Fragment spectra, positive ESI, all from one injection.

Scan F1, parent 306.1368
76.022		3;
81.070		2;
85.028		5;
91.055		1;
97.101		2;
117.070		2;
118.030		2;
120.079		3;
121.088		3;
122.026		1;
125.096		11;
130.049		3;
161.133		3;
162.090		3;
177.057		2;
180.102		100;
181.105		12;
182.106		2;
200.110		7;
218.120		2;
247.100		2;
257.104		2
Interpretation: Likely formula C13H23NO5S ([M+H]+, ion C13H24NO5S+). This scan alone may not settle the call. Retention time: 4.2 min.
Annotated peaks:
  200.110: C10H18NOS+ loss of C3H6O4
  180.102: C10H14NO2+ loss of C3H10O3S
  125.096: C8H13O+ loss of C5H11NO4S
  85.028: C4H5O2+

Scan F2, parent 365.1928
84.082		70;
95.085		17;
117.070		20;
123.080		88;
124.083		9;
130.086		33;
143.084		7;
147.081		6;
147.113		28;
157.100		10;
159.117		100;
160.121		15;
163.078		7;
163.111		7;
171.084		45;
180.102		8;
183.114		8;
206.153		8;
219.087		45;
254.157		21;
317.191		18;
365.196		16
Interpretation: Likely formula C16H32N2O3S2 ([M+H]+, ion C16H33N2O3S2+). Retention time: 3.8 min.
Candidates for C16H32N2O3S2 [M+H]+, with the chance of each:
  CSCCC(CCCCC(=O)NCCCCC(N)C(=O)O)SC (in silico), p=0.18
  other, p=0.82
Annotated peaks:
  365.196: C16H33N2O3S2+ (precursor)
  317.191: C15H29N2O3S+ loss of CH4S
  254.157: C14H24NOS+ loss of C2H9NO2S
  219.087: C10H19OS2+ loss of C6H14N2O2
  206.153: C13H20NO+ loss of C3H13NO2S2
  183.114: C9H15N2O2+ loss of C7H18OS2
  180.102: C10H14NO2+ loss of C6H19NOS2
  171.084: C9H15OS+ loss of C7H18N2O2S
  163.111: C11H15O+
  163.078: C7H15O2S+
  159.117: C12H15+
  157.100: C12H13+
  147.113: C6H15N2O2+
  147.081: C10H11O+
  130.086: C6H12NO2+
  123.080: C8H11O+
  117.070: C9H9+
  95.085: C7H11+

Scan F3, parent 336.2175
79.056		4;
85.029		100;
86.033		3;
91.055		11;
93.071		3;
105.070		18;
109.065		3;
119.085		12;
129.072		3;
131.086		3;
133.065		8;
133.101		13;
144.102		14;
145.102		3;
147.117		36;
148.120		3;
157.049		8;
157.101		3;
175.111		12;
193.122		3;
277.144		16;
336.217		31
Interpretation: Likely formula C19H29NO4 ([M+H]+, ion C19H30NO4+). Retention time: 4.3 min.
Annotated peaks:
  336.217: C19H30NO4+ (precursor)
  277.144: C16H21O4+ loss of C3H9N
  175.111: C12H15O+ loss of C7H15NO3
  157.049: C7H9O4+ loss of C12H21N
  147.117: C11H15+ loss of C8H15NO4
  144.102: C7H14NO2+ loss of C12H16O2
  133.101: C10H13+
  133.065: C9H9O+
  119.085: C9H11+
  105.070: C8H9+
  91.055: C7H7+
  85.029: C4H5O2+

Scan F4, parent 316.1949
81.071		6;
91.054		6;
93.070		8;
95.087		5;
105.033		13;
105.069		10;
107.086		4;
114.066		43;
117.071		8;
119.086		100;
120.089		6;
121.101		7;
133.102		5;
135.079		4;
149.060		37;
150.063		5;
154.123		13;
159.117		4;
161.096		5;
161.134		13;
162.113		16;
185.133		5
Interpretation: Best ion formula, uncertain: C16H30NO3S+. This scan alone may not settle the call. Retention time: 3.9 min.
Annotated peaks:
  185.133: C14H17+ loss of C2H13NO3S
  162.113: C7H16NO3+ loss of C9H14S
  161.096: C11H13O+ loss of C5H17NO2S
  159.117: C12H15+ loss of C4H15NO3S
  154.123: C9H16NO+ loss of C7H14O2S
  149.060: C9H9O2+ loss of C7H21NOS
  133.102: C10H13+ loss of C6H17NO3S
  121.101: C9H13+ loss of C7H17NO3S
  119.086: C9H11+ loss of C7H19NO3S
  117.071: C9H9+ loss of C7H21NO3S
  107.086: C8H11+
  105.069: C8H9+
  105.033: C7H5O+
  93.070: C7H9+
  91.054: C7H7+

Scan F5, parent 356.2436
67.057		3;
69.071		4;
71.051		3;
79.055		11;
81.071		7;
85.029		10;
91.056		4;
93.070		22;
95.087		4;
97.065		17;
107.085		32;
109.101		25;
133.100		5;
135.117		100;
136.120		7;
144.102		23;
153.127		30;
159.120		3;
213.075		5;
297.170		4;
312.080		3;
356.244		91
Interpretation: Likely formula C19H33NO5 ([M+H]+, ion C19H34NO5+). Retention time: 4.3 min.
Annotated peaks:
  356.244: C19H34NO5+ (precursor)
  213.075: C10H13O5+ loss of C9H21N
  153.127: C10H17O+
  144.102: C7H14NO2+
  135.117: C10H15+
  133.100: C10H13+
  109.101: C8H13+
  107.085: C8H11+
  97.065: C6H9O+
  93.070: C7H9+
  85.029: C4H5O2+
  79.055: C6H7+

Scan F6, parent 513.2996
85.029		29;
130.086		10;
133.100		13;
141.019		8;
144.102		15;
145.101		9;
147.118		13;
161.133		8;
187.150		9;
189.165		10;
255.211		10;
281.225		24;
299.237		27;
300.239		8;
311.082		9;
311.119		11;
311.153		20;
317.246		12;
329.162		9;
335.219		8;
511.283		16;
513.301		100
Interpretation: Low-mass fragments fit 161.133 C12H17+, 145.101 C11H13+, 144.102 C7H14NO2+, 133.100 C10H13+, 85.029 C4H5O2+. Retention time: 4.3 min.

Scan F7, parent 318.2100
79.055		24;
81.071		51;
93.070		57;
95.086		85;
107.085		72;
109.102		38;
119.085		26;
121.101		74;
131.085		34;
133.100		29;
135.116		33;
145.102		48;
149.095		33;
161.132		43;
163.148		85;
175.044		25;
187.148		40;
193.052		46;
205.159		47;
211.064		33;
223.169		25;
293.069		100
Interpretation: Best ion formula, uncertain: C16H32NO3S+. Retention time: 4.1 min.
Annotated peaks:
  223.169: C14H23O2+ loss of C2H9NOS
  205.159: C14H21O+ loss of C2H11NO2S
  187.148: C14H19+ loss of C2H13NO3S
  163.148: C12H19+ loss of C4H13NO3S
  161.132: C12H17+ loss of C4H15NO3S
  149.095: C10H13O+ loss of C6H19NO2S
  145.102: C11H13+ loss of C5H19NO3S
  131.085: C10H11+ loss of C6H21NO3S
  121.101: C9H13+ loss of C7H19NO3S
  119.085: C9H11+ loss of C7H21NO3S
  109.102: C8H13+
  107.085: C8H11+
  95.086: C7H11+
  93.070: C7H9+
  81.071: C6H9+

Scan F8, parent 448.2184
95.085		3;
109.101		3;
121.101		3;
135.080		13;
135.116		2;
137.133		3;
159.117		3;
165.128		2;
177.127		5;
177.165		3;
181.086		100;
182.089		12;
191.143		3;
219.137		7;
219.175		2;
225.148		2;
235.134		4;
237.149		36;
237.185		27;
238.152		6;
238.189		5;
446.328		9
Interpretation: Best ion formula, uncertain: C20H34NO10+. Retention time: 4.3 min.
Annotated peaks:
  237.185: C15H25O2+
  237.149: C14H21O3+
  235.134: C14H19O3+
  219.137: C14H19O2+
  181.086: C10H13O3+
  177.127: C12H17O+
  135.080: C9H11O+

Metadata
Sample origin: Homo sapiens
Mass spectrometer: impact
This injection: material: Urine; clinical group: non-type 1 diabetes; method: C18 RP-UHPLC, positive mode, Bruker Maxis Impact
Data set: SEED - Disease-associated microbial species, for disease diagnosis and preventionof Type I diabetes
